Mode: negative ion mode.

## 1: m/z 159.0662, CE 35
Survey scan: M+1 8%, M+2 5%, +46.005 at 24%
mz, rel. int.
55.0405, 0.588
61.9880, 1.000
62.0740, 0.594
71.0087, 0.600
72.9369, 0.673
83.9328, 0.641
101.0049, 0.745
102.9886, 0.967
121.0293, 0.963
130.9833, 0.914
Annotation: Best ion formula, uncertain: C7H11O4-. Much of the strong signal is not assigned to this ion. Elutes at 0.2 min.

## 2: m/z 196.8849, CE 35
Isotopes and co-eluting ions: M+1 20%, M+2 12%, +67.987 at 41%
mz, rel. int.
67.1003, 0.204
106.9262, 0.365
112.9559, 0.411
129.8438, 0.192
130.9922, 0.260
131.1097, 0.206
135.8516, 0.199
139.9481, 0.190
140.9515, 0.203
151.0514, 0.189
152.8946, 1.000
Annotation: Likely inorganic or metal-containing ion. Elutes at 0.2 min.

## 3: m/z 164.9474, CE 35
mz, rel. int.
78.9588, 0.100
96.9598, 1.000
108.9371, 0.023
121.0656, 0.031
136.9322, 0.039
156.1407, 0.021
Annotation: Likely inorganic or metal-containing ion. The spectrum may be mixed. Elutes at 0.2 min.

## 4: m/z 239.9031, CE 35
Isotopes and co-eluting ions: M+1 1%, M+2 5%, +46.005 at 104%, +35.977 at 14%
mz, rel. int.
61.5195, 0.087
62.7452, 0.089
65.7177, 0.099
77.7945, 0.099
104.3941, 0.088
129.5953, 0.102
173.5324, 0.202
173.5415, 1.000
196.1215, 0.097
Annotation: Likely inorganic or metal-containing ion. A better scan would help confirm this. Elutes at 0.2 min.

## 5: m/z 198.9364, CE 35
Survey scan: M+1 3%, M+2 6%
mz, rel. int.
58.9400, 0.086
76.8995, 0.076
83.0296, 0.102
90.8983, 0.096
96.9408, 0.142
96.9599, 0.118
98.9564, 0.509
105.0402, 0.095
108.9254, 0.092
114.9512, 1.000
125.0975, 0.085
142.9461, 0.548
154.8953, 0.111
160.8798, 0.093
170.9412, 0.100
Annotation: Likely inorganic or metal-containing ion. Elutes at 0.2 min.

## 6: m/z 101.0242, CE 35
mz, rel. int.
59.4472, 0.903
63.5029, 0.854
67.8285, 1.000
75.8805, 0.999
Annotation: The ion is C4H5O3-. May be an in-source fragment. Much of the strong signal is not assigned to this ion. The spectrum may be mixed. Elutes at 0.2 min.

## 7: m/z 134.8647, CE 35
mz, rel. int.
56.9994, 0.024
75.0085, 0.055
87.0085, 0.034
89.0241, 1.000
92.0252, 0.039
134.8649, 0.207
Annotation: Formula: undetermined. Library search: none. The spectrum may be mixed. Elutes at 0.2 min.

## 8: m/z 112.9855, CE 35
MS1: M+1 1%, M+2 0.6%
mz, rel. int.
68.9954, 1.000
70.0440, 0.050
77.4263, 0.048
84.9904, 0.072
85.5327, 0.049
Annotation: [M-H]- of C2HF3O2, probably Trifluoroacetic acid, O=C(O)C(F)(F)F. Likely class: Carboxylic acids and derivatives. Elutes at 0.2 min.
Peak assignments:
  84.9904 CF3O-
  68.9954 CF3-
Possible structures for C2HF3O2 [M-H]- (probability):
  Trifluoroacetic acid, O=C(O)C(F)(F)F: 77%
  something else: 23%

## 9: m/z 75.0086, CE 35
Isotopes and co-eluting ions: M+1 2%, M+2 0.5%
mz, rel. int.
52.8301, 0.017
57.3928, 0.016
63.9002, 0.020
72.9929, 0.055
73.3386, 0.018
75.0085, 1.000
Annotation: The ion is C2H3O3-. A better scan would help confirm this. Elutes at 0.2 min.

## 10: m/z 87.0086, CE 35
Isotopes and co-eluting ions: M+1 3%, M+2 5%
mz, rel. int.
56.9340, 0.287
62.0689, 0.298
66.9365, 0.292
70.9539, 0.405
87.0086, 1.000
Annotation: The ion is C3H3O3-. May be an in-source fragment. Much of the strong signal is not assigned to this ion. Elutes at 0.2 min.

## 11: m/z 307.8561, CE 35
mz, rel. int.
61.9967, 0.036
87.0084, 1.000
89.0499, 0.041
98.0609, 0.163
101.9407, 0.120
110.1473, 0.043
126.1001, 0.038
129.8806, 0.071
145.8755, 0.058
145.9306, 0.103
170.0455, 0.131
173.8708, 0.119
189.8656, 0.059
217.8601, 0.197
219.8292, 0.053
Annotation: Likely inorganic or metal-containing ion. The spectrum may be mixed. Elutes at 0.2 min.

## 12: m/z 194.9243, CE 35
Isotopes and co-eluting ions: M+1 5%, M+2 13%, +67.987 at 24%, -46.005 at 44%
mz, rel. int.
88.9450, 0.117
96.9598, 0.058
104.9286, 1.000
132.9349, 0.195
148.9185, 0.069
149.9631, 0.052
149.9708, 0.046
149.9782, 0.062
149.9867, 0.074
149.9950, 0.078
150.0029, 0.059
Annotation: Likely inorganic or metal-containing ion. Elutes at 0.2 min.

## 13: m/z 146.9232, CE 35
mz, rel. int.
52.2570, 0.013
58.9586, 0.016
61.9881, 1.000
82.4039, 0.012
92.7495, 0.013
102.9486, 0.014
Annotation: Likely inorganic or metal-containing ion. A better scan would help confirm this. The spectrum may be mixed. Elutes at 0.2 min.

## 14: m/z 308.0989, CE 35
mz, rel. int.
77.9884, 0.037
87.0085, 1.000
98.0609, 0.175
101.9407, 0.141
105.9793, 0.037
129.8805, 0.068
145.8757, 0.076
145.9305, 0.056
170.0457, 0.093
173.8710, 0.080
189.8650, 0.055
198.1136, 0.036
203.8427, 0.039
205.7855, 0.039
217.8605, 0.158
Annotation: Tentatively N-acetylneuraminate, CC(=O)NC1C(O)CC(O)(C(=O)O)OC1C(O)C(O)CO (C11H19NO9, [M-H]-). Likely class: Organooxygen compounds. The spectrum may be mixed. Elutes at 0.2 min.
Peak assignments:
  170.0457 C7H8NO4-
  98.0609 C5H8NO-
  87.0085 C3H3O3-
Possible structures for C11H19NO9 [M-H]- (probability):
  N-acetylneuraminate, CC(=O)NC1C(O)CC(O)(C(=O)O)OC1C(O)C(O)CO: 57%
  Aceneuramic acid, CC(=O)NC(C(O)CC(=O)C(=O)O)C(O)C(O)C(O)CO: 10%
  something else: 33%

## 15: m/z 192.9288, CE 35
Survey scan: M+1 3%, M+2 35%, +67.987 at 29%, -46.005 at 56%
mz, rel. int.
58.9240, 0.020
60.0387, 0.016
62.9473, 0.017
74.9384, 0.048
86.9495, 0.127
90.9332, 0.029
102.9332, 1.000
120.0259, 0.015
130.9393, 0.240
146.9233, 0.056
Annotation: Likely inorganic or metal-containing ion. Elutes at 0.3 min.

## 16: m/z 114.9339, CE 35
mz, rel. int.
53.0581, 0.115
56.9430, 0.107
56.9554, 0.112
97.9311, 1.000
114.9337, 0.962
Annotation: Likely inorganic or metal-containing ion. Elutes at 0.3 min.

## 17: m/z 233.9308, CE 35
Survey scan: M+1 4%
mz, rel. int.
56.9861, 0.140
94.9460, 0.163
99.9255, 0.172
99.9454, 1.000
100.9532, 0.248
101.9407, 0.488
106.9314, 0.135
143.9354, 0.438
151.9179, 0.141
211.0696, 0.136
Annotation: Likely inorganic or metal-containing ion. Elutes at 0.3 min.

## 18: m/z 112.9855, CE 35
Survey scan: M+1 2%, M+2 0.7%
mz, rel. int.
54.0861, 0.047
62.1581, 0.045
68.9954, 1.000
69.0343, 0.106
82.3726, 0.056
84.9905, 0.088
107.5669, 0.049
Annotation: [M-H]- of C2HF3O2, probably Trifluoroacetic acid, O=C(O)C(F)(F)F. Likely class: Carboxylic acids and derivatives. Elutes at 0.3 min.
Peak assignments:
  84.9905 CF3O-
  68.9954 CF3-
Possible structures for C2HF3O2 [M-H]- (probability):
  Trifluoroacetic acid, O=C(O)C(F)(F)F: 81%
  something else: 19%

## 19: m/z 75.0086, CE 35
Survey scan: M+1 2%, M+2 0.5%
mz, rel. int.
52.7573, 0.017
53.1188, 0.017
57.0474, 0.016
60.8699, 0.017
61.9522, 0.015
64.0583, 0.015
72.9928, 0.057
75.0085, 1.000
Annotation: Best ion formula, uncertain: C2H3O3-. Elutes at 0.3 min.

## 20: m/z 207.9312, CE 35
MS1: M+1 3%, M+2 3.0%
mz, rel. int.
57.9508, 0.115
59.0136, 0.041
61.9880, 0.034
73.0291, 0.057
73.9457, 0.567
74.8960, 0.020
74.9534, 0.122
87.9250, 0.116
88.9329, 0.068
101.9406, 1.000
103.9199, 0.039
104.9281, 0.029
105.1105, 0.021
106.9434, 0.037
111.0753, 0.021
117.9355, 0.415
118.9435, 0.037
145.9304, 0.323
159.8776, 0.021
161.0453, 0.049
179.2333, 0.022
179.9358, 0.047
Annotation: Likely inorganic or metal-containing ion. Elutes at 0.3 min.

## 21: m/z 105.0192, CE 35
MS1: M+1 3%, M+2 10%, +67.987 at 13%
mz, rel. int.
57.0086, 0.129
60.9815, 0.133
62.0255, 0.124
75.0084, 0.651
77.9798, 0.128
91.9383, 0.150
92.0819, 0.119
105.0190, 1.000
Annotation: The ion is C3H5O4-. A better scan would help confirm this. Elutes at 0.3 min.

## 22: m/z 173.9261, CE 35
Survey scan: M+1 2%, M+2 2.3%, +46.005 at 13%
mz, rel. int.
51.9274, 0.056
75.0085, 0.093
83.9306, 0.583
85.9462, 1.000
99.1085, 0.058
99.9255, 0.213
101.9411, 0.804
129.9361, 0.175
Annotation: Likely inorganic or metal-containing ion. Elutes at 0.3 min.

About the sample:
Species: Homo sapiens
MS platform: Thermo Fusion Tribrid Orbitrap
Sample: treatment: none (non-IBD control); material: colon biopsy; clinical group: non-IBD control; factor: Control; chromatography: Reversed phase; ACQUITY UPLC CSH C18 (100 x 1 mm, 1.7 um)
Project: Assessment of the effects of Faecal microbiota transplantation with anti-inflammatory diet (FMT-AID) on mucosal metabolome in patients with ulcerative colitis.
